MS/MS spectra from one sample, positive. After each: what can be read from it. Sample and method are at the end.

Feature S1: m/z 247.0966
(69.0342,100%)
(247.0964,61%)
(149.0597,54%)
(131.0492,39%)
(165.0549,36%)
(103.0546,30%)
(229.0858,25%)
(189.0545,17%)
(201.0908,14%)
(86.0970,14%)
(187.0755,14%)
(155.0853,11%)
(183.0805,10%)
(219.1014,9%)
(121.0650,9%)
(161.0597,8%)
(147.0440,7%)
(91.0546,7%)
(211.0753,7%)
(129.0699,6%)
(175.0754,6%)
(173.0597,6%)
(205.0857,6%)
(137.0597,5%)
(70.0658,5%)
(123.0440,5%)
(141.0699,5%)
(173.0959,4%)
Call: Mass differences fit H2O to 229.0858, CH2O2 to 201.0908, C2H4O2 to 187.0755, CH2O2 + H2O to 183.0805. Low-mass fragments fit 155.0853 C12H11+, 129.0699 C10H9+, 121.0650 C8H9O+, 103.0546 C8H7+, 91.0546 C7H7+, 86.0970 C5H12N+. Energy setting: 27.5.

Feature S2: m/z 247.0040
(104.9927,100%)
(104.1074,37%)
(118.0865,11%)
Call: No annotation. Energy setting: 27.5.

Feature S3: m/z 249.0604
(85.0290,100%) (C4H5O2+)
(69.0342,79%) (C4H5O+)
(127.0390,60%) (C6H7O3+)
(97.0288,52%) (C5H5O2+)
(87.0082,44%) (C3H3O3+)
(81.0341,43%) (C5H5O+)
(99.0445,27%) (C5H7O2+)
(109.0286,24%) (C6H5O2+)
(105.0186,18%) (C3H5O4+)
(145.0495,12%) (C6H9O4+)
(55.0187,11%) (C3H3O+)
(57.0343,10%) (C3H5O+)
(53.0394,9%) (C4H5+)
(71.0499,8%) (C4H7O+)
(73.0291,7%) (C3H5O2+)
(61.0292,6%) (C2H5O2+)
(68.9979,5%) (C3HO2+)
(159.0285,5%) (C6H7O5+ (loss of C3H6O3))
(231.0498,4%) (C9H11O7+ (loss of H2O))
Call: Tentatively O=C(O)CC(=O)OCC1OC(O)C(O)C(O)C1O or a related isomer (C9H14O9, [M+H-H2O]+). Estimated probability 0.53. Energy setting: 27.5.
Chance of each structure for C9H14O9 [M+H-H2O]+: O=C(O)CC(=O)OCC1OC(O)C(O)C(O)C1O: 53%; O=CC(O)C(O)C(O)C(O)COC(=O)CC(=O)O: 4%; other: 43%

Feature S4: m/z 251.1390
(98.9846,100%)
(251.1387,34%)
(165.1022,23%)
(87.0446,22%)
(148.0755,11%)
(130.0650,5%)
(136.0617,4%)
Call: Low-mass fragments fit 165.1022 C9H13N2O+, 87.0446 C4H7O2+. Energy setting: 27.5.

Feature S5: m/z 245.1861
(86.0970,100%) (C5H12N+)
(69.0706,12%) (C5H9+)
Call: Tentatively H-Leu-Ile-OH, CCC(C)C(NC(=O)C(N)CC(C)C)C(=O)O or a related isomer (C12H24N2O3, [M+H]+). Likely class: Carboxylic acids and derivatives. Estimated probability 0.52. Energy setting: 27.5.
Chance of each structure for C12H24N2O3 [M+H]+: Isoleucylisoleucine, CCC(C)C(N)C(=O)NC(C(=O)O)C(C)CC: 6%; Leucylleucine, CC(C)CC(N)C(=O)NC(CC(C)C)C(=O)O: 5%; H-Leu-Ile-OH, CCC(C)C(NC(=O)C(N)CC(C)C)C(=O)O: 5%; H-Ile-Leu-OH, CCC(C)C(N)C(=O)NC(CC(C)C)C(=O)O: 4%; other: 80%

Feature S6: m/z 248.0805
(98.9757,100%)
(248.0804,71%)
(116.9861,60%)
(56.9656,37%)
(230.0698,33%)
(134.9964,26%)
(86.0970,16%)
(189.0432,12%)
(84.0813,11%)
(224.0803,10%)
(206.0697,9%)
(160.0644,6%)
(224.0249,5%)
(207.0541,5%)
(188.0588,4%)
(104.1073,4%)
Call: Probably not a sample metabolite as such: calcium adduct ion, CaC8H18NO5+. Estimated probability 0.68. Energy setting: 27.5.

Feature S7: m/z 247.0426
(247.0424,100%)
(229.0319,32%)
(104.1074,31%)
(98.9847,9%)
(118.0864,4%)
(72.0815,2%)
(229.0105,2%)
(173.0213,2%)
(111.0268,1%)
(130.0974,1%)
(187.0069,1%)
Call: Mass differences fit H2O to 229.0319. Tentative formulas, best first: C5H15N2O5S2+, score 0.14. Energy setting: 27.5.

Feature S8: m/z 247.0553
(91.0547,100%) (C7H7+)
Call: Tentative composition C10H16O3PS+. Estimated probability 0.52. Energy setting: 27.5.
Chance of each structure for C10H15O3PS [M+H]+: benzylsulfanyl(propan-2-yloxy)phosphinic acid, CC(C)OP(=O)(O)SCc1ccccc1: 44%; other: 56%

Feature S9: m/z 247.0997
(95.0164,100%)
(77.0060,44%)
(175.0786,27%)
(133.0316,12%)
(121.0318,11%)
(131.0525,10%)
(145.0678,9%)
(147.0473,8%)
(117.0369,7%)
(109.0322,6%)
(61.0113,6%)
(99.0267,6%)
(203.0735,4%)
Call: Tentative formulas, best first: C11H19O4S+, score 0.88. The first would be C11H18O4S as [M+H]+. Assuming C11H19O4S+: fragment formulas: 203.0735 C9H15O3S+, 175.0786 C8H15O2S+, 147.0473 C6H11O2S+, 145.0678 C7H13OS+, 133.0316 C5H9O2S+, 131.0525 C6H11OS+, 121.0318 C4H9O2S+, 117.0369 C5H9OS+, 109.0322 C3H9O2S+, 99.0267 C5H7S+, 95.0164 C2H7O2S+, 77.0060 C2H5OS+, 61.0113 C2H5S+. Energy setting: 27.5.

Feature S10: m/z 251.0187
(209.0080,100%) (C9H5O6+ (loss of C2H2O))
(190.9974,34%)
(67.0186,32%) (C4H3O+)
(227.0186,31%)
(98.9846,19%)
(135.0077,15%)
(181.0131,14%) (C8H5O5+ (loss of C3H2O2))
(241.0341,12%)
(237.0029,10%)
(251.0185,7%) (precursor)
(95.0133,6%) (C5H3O2+)
Call: Tentative composition C11H7O7+. Estimated probability 0.85. Energy setting: 27.5.
Chance of each structure for C11H6O7 [M+H]+: CC(=O)OCC(=O)Oc1c2c3oc1cc3C(=O)O2: 6%; 6-acetyloxy-1,3-dioxo-2-benzofuran-5-carboxylic acid, CC(=O)Oc1cc2c(cc1C(=O)O)C(=O)OC2=O: 5%; other: 89%

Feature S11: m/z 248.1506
(248.1504,100%) (precursor)
(216.1242,86%) (C11H14N5+ (loss of CH4O))
(71.0499,50%) (C4H7O+)
(113.0964,11%) (C7H13O+)
(136.0618,10%) (C5H6N5+)
(81.0705,7%) (C6H9+)
(146.0461,5%) (C6H4N5+)
Call: Likely formula C12H17N5O ([M+H]+, ion C12H18N5O+). Likely class: Imidazopyrimidines. Estimated probability 0.76. Energy setting: 27.5.
Chance of each structure for C12H17N5O [M+H]+: N-(3-methoxycyclohexyl)-7H-purin-6-amine, COC1CCCC(Nc2ncnc3nc[nH]c23)C1: 13%; N-(3-methoxy-2,2-dimethylcyclobutyl)-7H-purin-6-amine, COC1CC(Nc2ncnc3nc[nH]c23)C1(C)C: 8%; other: 79%

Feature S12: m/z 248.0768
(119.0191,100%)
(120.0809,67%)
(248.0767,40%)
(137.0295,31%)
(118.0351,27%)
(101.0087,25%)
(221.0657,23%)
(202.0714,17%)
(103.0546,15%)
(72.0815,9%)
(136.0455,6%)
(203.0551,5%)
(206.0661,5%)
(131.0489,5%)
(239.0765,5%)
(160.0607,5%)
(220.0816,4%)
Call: Mass differences fit HCN to 221.0657, CH2O2 to 202.0714. Energy setting: 27.5.

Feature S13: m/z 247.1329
(217.1012,100%)
(232.1245,95%)
(91.0548,54%) (C7H7+)
(105.0702,35%) (C8H9+)
(119.0857,35%) (C9H11+)
(157.1013,35%) (C12H13+ (loss of C3H6O3))
(205.1013,32%)
(131.0856,30%) (C10H11+)
(219.1165,30%)
(203.0856,26%)
(145.1012,26%) (C11H13+)
(173.1325,26%) (C13H17+ (loss of C2H2O3))
(161.0963,25%) (C11H13O+ (loss of C4H6O2))
(218.1086,23%)
(142.0778,22%) (C11H10+•)
(143.0855,21%) (C11H11+)
(201.1276,20%) (C14H17O+ (loss of CH2O2))
(117.0701,19%) (C9H9+)
(183.1168,18%) (C14H15+ (loss of CH2O2 + H2O))
(129.0700,18%) (C10H9+)
(155.0856,18%) (C12H11+ (loss of C3H8O3))
(231.1169,17%)
(67.0550,16%) (C5H7+)
(133.1014,15%) (C10H13+)
(191.0854,15%)
(107.0860,15%) (C8H11+)
(204.0933,15%)
(79.0549,14%) (C6H7+)
Call: Composition C15H19O3+; not identified further. Estimated probability 0.97. Energy setting: 27.5.

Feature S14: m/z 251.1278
(98.9846,100%)
(163.1118,50%) (C11H15O+ (loss of C3H4O3))
(145.1011,27%) (C11H13+)
(187.1117,16%) (C13H15O+ (loss of CH2O2 + H2O))
(81.0705,13%) (C6H9+)
(105.0703,13%) (C8H9+)
(79.0549,12%) (C6H7+)
(173.0961,12%) (C12H13O+ (loss of C2H6O3))
(93.0704,11%) (C7H9+)
(215.1064,11%) (C14H15O2+ (loss of 2 H2O))
(107.0494,9%) (C7H7O+)
(159.1167,9%) (C12H15+ (loss of C2H4O4))
(91.0548,8%) (C7H7+)
(121.0650,8%) (C8H9O+)
(233.1169,8%) (C14H17O3+ (loss of H2O))
(191.1066,8%) (C12H15O2+ (loss of C2H4O2))
(205.1226,7%) (C13H17O2+ (loss of CH2O2))
(107.0860,7%) (C8H11+)
(109.0650,7%) (C7H9O+)
(67.0550,7%) (C5H7+)
(95.0496,6%) (C6H7O+)
(137.0600,6%) (C8H9O2+)
(95.0860,6%) (C7H11+)
(117.0700,5%) (C9H9+)
(131.0855,5%) (C10H11+)
(119.0858,4%) (C9H11+)
(83.0499,4%) (C5H7O+)
Call: Composition C14H19O4+; not identified further. Estimated probability 1.00. Energy setting: 27.5.

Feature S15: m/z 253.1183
(98.9846,100%)
(120.0809,70%) (C8H10N+)
(60.0452,45%) (C2H6NO+)
(166.0862,40%) (C9H12NO2+ (loss of C3H5NO2))
(207.1128,10%) (C11H15N2O2+ (loss of CH2O2))
(253.1180,5%) (precursor)
Call: Composition C12H17N2O4+; not identified further. Likely class: Carboxylic acids and derivatives. Estimated probability 1.00. Energy setting: 27.5.

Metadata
Study organism: Scutellaria barbata
MS platform: Q Exactive
Project: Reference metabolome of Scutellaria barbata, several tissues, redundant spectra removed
